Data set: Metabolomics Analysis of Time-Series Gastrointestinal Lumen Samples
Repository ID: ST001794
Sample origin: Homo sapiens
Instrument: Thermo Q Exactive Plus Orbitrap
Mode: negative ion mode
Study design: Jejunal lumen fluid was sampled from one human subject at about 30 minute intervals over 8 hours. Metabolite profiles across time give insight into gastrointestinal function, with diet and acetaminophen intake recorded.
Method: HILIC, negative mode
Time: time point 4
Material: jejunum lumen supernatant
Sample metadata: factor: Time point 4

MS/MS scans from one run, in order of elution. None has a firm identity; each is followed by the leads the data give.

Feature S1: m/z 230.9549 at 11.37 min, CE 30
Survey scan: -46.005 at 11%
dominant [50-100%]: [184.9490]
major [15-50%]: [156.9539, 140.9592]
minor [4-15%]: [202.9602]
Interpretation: Reads as inorganic or metal-containing ion. Confidence 0.80.

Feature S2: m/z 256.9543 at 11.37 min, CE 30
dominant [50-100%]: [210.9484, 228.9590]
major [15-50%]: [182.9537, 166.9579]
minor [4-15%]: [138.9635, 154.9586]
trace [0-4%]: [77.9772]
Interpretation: Reads as inorganic or metal-containing ion. Confidence 0.80.

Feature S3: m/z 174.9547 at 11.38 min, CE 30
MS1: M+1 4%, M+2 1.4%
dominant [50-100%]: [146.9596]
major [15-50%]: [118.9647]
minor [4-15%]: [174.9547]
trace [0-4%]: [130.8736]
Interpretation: Likely calcium adduct ion: CaC3H3O6-. Confidence 0.89.

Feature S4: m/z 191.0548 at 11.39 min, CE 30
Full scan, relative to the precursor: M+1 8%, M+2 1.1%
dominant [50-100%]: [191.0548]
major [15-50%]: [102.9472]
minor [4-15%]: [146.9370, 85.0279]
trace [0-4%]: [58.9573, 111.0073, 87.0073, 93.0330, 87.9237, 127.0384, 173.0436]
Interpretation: Ion formula C7H11O6-; adduct and structure open.

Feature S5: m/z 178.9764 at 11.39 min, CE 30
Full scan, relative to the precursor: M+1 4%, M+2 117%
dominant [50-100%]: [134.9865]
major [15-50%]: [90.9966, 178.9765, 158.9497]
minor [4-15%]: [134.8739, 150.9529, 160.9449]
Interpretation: Reads as inorganic or metal-containing ion. Confidence 0.80.

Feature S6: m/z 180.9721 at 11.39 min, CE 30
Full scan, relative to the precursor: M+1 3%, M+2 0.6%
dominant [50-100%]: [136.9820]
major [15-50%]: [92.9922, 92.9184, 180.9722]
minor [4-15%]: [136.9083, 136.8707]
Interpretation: Reads as inorganic or metal-containing ion. Confidence 0.80.

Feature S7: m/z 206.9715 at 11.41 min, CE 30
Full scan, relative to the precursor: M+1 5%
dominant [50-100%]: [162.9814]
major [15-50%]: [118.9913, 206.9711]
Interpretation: C4F5O4-; most likely C4HF5O4 as [M-H]-. No structure assigned. A better scan would help confirm this. Confidence 0.70.
Peak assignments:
118.9913 = C2F5- loss of C2O4
162.9814 = C3F5O2- loss of CO2
206.9711 = C4F5O4- precursor

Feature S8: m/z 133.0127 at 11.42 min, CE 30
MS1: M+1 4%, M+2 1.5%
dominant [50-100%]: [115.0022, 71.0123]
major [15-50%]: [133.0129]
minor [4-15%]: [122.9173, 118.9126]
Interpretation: Tentatively Malic acid, O=C(O)CC(O)C(=O)O or a related isomer (C4H6O5, [M-H]-). Confidence 0.52.
Candidates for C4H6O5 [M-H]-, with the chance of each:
Malic acid, O=C(O)CC(O)C(=O)O (0.48)
2,4,4-trihydroxybut-3-enoic acid, O=C(O)C(O)C=C(O)O (0.10)
2,3-dihydroxy-4-oxobutanoic acid, O=CC(O)C(O)C(=O)O (0.04)
something else (0.38)
Peak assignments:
71.0123 = C3H3O2- loss of CH2O3
115.0022 = C4H3O4- loss of H2O
133.0129 = C4H5O5- precursor
